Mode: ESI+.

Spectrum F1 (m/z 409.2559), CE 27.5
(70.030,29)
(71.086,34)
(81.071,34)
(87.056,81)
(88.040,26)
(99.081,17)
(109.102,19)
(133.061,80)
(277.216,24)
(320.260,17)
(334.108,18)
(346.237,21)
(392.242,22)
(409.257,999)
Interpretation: Fragments with one fitting formula: 109.102 C8H13+, 88.040 C3H6NO2+, 87.056 C3H7N2O+, 81.071 C6H9+, 71.086 C5H11+. Formula: undetermined. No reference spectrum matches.

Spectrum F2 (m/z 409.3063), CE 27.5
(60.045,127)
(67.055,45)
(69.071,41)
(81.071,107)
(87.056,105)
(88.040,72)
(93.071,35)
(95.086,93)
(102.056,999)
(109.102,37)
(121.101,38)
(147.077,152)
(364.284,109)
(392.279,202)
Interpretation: Likely formula C23H40N2O4 ([M+H]+, ion C23H41N2O4+).
Annotated peaks: m/z 392.279 C23H38NO4+ | m/z 364.284 C22H38NO3+ | m/z 147.077 C5H11N2O3+ | m/z 102.056 C4H8NO2+ | m/z 95.086 C7H11+ | m/z 88.040 C3H6NO2+ | m/z 87.056 C3H7N2O+ | m/z 81.071 C6H9+ | m/z 69.071 C5H9+ | m/z 67.055 C5H7+ | m/z 60.045 C2H6NO+

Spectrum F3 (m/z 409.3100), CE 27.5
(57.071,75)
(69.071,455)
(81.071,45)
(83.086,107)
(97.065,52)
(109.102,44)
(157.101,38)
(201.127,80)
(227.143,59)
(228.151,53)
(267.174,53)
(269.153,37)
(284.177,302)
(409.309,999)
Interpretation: Tentative composition C28H41O2+.
Annotated peaks: m/z 409.309 C28H41O2+ (precursor) | m/z 284.177 C19H24O2+• | m/z 269.153 C18H21O2+ | m/z 267.174 C19H23O+ | m/z 228.151 C16H20O+• | m/z 227.143 C16H19O+ | m/z 201.127 C14H17O+ | m/z 157.101 C12H13+ | m/z 109.102 C8H13+ | m/z 97.065 C6H9O+ | m/z 83.086 C6H11+ | m/z 81.071 C6H9+ | m/z 69.071 C5H9+ | m/z 57.071 C4H9+

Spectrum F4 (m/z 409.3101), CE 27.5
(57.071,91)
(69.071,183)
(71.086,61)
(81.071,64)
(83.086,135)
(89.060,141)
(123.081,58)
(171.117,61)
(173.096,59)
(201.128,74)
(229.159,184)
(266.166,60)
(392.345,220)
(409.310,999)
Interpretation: Tentative composition C28H41O2+.
Annotated peaks: m/z 409.310 C28H41O2+ (precursor) | m/z 266.166 C19H22O+• | m/z 229.159 C16H21O+ | m/z 201.128 C14H17O+ | m/z 173.096 C12H13O+ | m/z 171.117 C13H15+ | m/z 123.081 C8H11O+ | m/z 83.086 C6H11+ | m/z 81.071 C6H9+ | m/z 71.086 C5H11+ | m/z 69.071 C5H9+ | m/z 57.071 C4H9+

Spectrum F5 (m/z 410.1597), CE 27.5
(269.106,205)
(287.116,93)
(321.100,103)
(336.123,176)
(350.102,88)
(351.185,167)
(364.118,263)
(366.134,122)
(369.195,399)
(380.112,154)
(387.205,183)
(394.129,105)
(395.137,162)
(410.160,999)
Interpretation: Ion formula C23H24NO6+; adduct and structure open.
Annotated peaks: m/z 410.160 C23H24NO6+ (precursor) | m/z 395.137 C22H21NO6+• | m/z 394.129 C22H20NO6+ | m/z 380.112 C21H18NO6+ | m/z 366.134 C21H20NO5+ | m/z 364.118 C21H18NO5+ | m/z 350.102 C20H16NO5+ | m/z 336.123 C20H18NO4+ | m/z 321.100 C19H15NO4+• | m/z 287.116 C16H17NO4+• | m/z 269.106 C16H15NO3+•

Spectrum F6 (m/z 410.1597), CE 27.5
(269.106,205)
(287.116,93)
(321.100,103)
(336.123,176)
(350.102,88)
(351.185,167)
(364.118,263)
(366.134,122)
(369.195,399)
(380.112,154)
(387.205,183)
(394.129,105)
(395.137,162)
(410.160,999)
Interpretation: Ion formula C23H24NO6+; adduct and structure open.
Annotated peaks: m/z 410.160 C23H24NO6+ (precursor) | m/z 395.137 C22H21NO6+• | m/z 394.129 C22H20NO6+ | m/z 380.112 C21H18NO6+ | m/z 366.134 C21H20NO5+ | m/z 364.118 C21H18NO5+ | m/z 350.102 C20H16NO5+ | m/z 336.123 C20H18NO4+ | m/z 321.100 C19H15NO4+• | m/z 287.116 C16H17NO4+• | m/z 269.106 C16H15NO3+•

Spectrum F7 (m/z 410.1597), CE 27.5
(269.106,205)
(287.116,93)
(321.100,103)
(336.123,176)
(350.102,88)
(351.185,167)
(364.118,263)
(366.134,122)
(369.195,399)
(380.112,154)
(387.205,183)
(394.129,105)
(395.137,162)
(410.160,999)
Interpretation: Ion formula C23H24NO6+; adduct and structure open.
Annotated peaks: m/z 410.160 C23H24NO6+ (precursor) | m/z 395.137 C22H21NO6+• | m/z 394.129 C22H20NO6+ | m/z 380.112 C21H18NO6+ | m/z 366.134 C21H20NO5+ | m/z 364.118 C21H18NO5+ | m/z 350.102 C20H16NO5+ | m/z 336.123 C20H18NO4+ | m/z 321.100 C19H15NO4+• | m/z 287.116 C16H17NO4+• | m/z 269.106 C16H15NO3+•

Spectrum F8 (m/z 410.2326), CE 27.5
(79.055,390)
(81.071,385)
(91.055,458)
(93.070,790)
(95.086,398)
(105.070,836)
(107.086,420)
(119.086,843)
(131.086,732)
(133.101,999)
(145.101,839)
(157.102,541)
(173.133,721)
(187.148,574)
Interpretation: Candidate ion formulas, none certain: C25H32NO4+, score 0.88. Under C25H32NO4+: assigned ions: 187.148 C14H19+, 173.133 C13H17+, 157.102 C12H13+, 145.101 C11H13+, 133.101 C10H13+, 131.086 C10H11+, 119.086 C9H11+, 107.086 C8H11+, 105.070 C8H9+, 95.086 C7H11+, 93.070 C7H9+, 91.055 C7H7+, 81.071 C6H9+, 79.055 C6H7+. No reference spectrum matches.

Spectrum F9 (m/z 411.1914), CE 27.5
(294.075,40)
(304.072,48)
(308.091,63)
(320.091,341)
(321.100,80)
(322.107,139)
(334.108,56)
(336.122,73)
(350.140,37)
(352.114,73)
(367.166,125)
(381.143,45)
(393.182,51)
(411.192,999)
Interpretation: Likely formula C23H26N2O5 ([M+H]+, ion C23H27N2O5+).
Annotated peaks: m/z 411.192 C23H27N2O5+ (precursor) | m/z 393.182 C23H25N2O4+ | m/z 381.143 C21H21N2O5+ | m/z 367.166 C21H23N2O4+ | m/z 350.140 C21H20NO4+ | m/z 336.122 C20H18NO4+ | m/z 334.108 C20H16NO4+ | m/z 322.107 C19H16NO4+ | m/z 321.100 C19H15NO4+• | m/z 308.091 C18H14NO4+

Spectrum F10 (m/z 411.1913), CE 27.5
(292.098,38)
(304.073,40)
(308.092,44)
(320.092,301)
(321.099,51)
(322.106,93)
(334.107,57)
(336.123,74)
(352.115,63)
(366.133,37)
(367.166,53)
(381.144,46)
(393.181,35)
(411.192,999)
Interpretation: Likely formula C23H26N2O5 ([M+H]+, ion C23H27N2O5+).
Annotated peaks: m/z 411.192 C23H27N2O5+ (precursor) | m/z 393.181 C23H25N2O4+ | m/z 381.144 C21H21N2O5+ | m/z 367.166 C21H23N2O4+ | m/z 366.133 C21H20NO5+ | m/z 336.123 C20H18NO4+ | m/z 334.107 C20H16NO4+ | m/z 322.106 C19H16NO4+ | m/z 321.099 C19H15NO4+• | m/z 308.092 C18H14NO4+ | m/z 292.098 C18H14NO3+

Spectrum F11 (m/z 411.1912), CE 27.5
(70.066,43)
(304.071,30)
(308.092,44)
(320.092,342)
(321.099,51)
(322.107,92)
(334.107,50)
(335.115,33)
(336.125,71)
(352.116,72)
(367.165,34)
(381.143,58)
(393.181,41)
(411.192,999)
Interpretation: Likely formula C23H26N2O5 ([M+H]+, ion C23H27N2O5+).

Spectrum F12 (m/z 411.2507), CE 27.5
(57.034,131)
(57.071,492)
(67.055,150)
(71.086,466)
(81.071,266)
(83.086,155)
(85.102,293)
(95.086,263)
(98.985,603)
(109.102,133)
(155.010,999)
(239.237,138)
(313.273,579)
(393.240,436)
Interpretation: Probably LPA 16:0, C19H39O7P, as [M+H]+.
Annotated peaks: m/z 393.240 C19H38O6P+ | m/z 313.273 C19H37O3+ | m/z 239.237 C16H31O+ | m/z 155.010 C3H8O5P+ | m/z 109.102 C8H13+ | m/z 98.985 H4O4P+ | m/z 95.086 C7H11+ | m/z 85.102 C6H13+ | m/z 83.086 C6H11+ | m/z 81.071 C6H9+ | m/z 71.086 C5H11+ | m/z 67.055 C5H7+ | m/z 57.071 C4H9+ | m/z 57.034 C3H5O+

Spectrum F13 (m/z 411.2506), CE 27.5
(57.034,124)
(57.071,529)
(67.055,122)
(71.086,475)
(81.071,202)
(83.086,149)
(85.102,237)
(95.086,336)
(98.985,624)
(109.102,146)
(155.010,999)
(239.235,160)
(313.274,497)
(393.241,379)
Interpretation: Probably LPA 16:0, C19H39O7P, as [M+H]+.
Annotated peaks: m/z 393.241 C19H38O6P+ | m/z 313.274 C19H37O3+ | m/z 155.010 C3H8O5P+ | m/z 109.102 C8H13+ | m/z 98.985 H4O4P+ | m/z 95.086 C7H11+ | m/z 85.102 C6H13+ | m/z 83.086 C6H11+ | m/z 81.071 C6H9+ | m/z 71.086 C5H11+ | m/z 67.055 C5H7+ | m/z 57.071 C4H9+ | m/z 57.034 C3H5O+

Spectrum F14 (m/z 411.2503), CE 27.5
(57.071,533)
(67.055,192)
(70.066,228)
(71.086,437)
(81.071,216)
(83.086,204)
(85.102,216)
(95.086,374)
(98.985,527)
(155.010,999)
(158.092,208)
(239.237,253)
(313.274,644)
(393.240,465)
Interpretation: Mass differences fit H2O to 393.240, H3PO4 to 313.274. Fragments with one fitting formula: 158.092 C6H12N3O2+, 95.086 C7H11+, 85.102 C6H13+, 83.086 C6H11+, 81.071 C6H9+. Formula: undetermined. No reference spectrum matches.

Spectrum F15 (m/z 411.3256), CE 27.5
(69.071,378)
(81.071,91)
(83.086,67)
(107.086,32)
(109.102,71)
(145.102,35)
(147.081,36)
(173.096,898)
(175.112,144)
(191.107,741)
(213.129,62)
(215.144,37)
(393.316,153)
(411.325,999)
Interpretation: Ion formula C28H43O2+; adduct and structure open. Class: Steroids and steroid derivatives.
Annotated peaks: m/z 411.325 C28H43O2+ (precursor) | m/z 393.316 C28H41O+ | m/z 191.107 C12H15O2+ | m/z 175.112 C12H15O+ | m/z 173.096 C12H13O+ | m/z 147.081 C10H11O+ | m/z 109.102 C8H13+ | m/z 83.086 C6H11+ | m/z 81.071 C6H9+ | m/z 69.071 C5H9+
Candidates, with the chance of each: Ergosterol peroxide, CC(C)C(C)C=CC(C)C1CCC2C1(C)CCC1C23C=CC2(CC(O)CCC12C)OO3 as [M+H-H2O]+ (0.26) | C=C(CCC(C)C1CCC2C3=C(CCC21C)C1(C)CCC(O)CC1=CC3=O)C(C)C as [M+H]+ (in silico) (0.12) | something else (0.62)

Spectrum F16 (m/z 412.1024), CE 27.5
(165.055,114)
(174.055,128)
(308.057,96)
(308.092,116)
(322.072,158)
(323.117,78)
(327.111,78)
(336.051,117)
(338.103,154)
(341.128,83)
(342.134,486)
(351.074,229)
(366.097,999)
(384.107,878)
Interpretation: Tentative composition C21H18NO8+.
Annotated peaks: m/z 384.107 C20H18NO7+ | m/z 366.097 C20H16NO6+ | m/z 351.074 C19H13NO6+• | m/z 338.103 C19H16NO5+ | m/z 336.051 C18H10NO6+ | m/z 322.072 C18H12NO5+ | m/z 308.092 C18H14NO4+ | m/z 174.055 C10H8NO2+ | m/z 165.055 C9H9O3+

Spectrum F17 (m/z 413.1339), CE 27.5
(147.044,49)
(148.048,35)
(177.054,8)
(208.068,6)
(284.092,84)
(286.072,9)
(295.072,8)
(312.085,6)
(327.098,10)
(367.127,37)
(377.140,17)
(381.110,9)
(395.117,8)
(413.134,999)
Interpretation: Tentative composition C21H21N2O7+.
Annotated peaks: m/z 413.134 C21H21N2O7+ (precursor) | m/z 381.110 C20H17N2O6+ | m/z 327.098 C17H15N2O5+ | m/z 295.072 C16H11N2O4+ | m/z 286.072 C15H12NO5+ | m/z 284.092 C16H14NO4+ | m/z 177.054 C10H9O3+ | m/z 147.044 C9H7O2+

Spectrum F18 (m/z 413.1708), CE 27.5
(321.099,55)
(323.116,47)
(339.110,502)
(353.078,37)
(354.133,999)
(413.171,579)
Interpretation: Likely formula C22H24N2O6 ([M+H]+, ion C22H25N2O6+).
Annotated peaks: m/z 413.171 C22H25N2O6+ (precursor) | m/z 354.133 C20H20NO5+ | m/z 339.110 C19H17NO5+•

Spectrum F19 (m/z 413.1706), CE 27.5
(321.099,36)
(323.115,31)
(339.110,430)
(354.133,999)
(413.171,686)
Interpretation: Likely formula C22H24N2O6 ([M+H]+, ion C22H25N2O6+).
Annotated peaks: m/z 413.171 C22H25N2O6+ (precursor) | m/z 354.133 C20H20NO5+ | m/z 339.110 C19H17NO5+•

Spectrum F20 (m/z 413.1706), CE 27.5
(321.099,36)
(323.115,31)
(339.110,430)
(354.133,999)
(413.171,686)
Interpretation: Likely formula C22H24N2O6 ([M+H]+, ion C22H25N2O6+).
Annotated peaks: m/z 413.171 C22H25N2O6+ (precursor) | m/z 354.133 C20H20NO5+ | m/z 339.110 C19H17NO5+•

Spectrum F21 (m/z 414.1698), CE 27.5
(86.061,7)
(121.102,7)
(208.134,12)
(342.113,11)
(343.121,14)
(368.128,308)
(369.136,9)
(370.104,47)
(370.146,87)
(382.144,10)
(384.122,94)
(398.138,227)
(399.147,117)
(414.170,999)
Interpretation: Tentative composition C26H24NO4+.
Annotated peaks: m/z 414.170 C26H24NO4+ (precursor) | m/z 399.147 C25H21NO4+• | m/z 398.138 C25H20NO4+ | m/z 384.122 C24H18NO4+ | m/z 368.128 C24H18NO3+

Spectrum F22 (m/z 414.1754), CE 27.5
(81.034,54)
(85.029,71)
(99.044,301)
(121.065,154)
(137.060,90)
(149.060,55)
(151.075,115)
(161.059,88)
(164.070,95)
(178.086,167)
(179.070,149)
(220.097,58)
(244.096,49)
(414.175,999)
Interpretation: Tentative composition C19H28NO9+.
Annotated peaks: m/z 414.175 C19H28NO9+ (precursor) | m/z 220.097 C12H14NO3+ | m/z 179.070 C10H11O3+ | m/z 178.086 C10H12NO2+ | m/z 164.070 C9H10NO2+ | m/z 161.059 C10H9O2+ | m/z 151.075 C9H11O2+ | m/z 149.060 C9H9O2+ | m/z 137.060 C8H9O2+ | m/z 121.065 C8H9O+ | m/z 99.044 C5H7O2+ | m/z 85.029 C4H5O2+ | m/z 81.034 C5H5O+

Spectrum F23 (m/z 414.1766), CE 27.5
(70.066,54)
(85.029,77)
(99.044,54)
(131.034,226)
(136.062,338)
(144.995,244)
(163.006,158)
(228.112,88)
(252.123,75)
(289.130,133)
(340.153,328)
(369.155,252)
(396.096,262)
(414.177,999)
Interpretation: Mass differences fit CH3NO to 369.155. Fragments with one fitting formula: 136.062 C5H6N5+, 131.034 C5H7O4+, 99.044 C5H7O2+, 85.029 C4H5O2+. Formula: undetermined. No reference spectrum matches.

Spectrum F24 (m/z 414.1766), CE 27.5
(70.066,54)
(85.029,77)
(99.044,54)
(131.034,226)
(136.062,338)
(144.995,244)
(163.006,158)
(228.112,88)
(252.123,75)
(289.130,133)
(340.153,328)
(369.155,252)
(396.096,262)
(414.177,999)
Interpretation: Mass differences fit CH3NO to 369.155. Fragments with one fitting formula: 136.062 C5H6N5+, 131.034 C5H7O4+, 99.044 C5H7O2+, 85.029 C4H5O2+. Formula: undetermined. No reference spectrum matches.

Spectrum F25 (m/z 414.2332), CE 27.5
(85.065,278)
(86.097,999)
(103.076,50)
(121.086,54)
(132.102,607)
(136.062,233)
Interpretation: Candidate ion formulas, none certain: C17H36NO10+, score 0.78. Under C17H36NO10+: main product ions: 121.086 C5H13O3+, 103.076 C5H11O2+, 85.065 C5H9O+. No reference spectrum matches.

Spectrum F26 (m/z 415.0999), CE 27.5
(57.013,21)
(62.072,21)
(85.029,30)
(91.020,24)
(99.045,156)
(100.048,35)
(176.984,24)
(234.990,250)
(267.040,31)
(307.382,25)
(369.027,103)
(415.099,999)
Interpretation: Fragments with one fitting formula: 99.045 C5H7O2+, 85.029 C4H5O2+. Formula: undetermined. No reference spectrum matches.

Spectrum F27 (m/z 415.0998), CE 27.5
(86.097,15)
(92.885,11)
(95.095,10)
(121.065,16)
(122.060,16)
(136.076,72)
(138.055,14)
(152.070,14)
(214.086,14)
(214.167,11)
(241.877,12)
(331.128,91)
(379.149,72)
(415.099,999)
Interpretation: Fragments with one fitting formula: 152.070 C8H10NO2+, 138.055 C7H8NO2+, 136.076 C8H10NO+, 122.060 C7H8NO+, 121.065 C8H9O+, 86.097 C5H12N+. Formula: undetermined. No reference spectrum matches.

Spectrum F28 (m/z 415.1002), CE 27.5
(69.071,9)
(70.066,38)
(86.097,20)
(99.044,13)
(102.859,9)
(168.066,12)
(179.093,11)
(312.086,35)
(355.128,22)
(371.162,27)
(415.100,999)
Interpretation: Fragments with one fitting formula: 168.066 C8H10NO3+, 99.044 C5H7O2+. Formula: undetermined. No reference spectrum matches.

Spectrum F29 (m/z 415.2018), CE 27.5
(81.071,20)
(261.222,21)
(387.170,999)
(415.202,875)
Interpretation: Tentative composition C26H27N2O3+. Class: Benzopyrans.
Annotated peaks: m/z 415.202 C26H27N2O3+ (precursor) | m/z 387.170 C24H23N2O3+

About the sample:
Source given for the study: Coptis chinensis
Mass spectrometer: Q Exactive
Dataset: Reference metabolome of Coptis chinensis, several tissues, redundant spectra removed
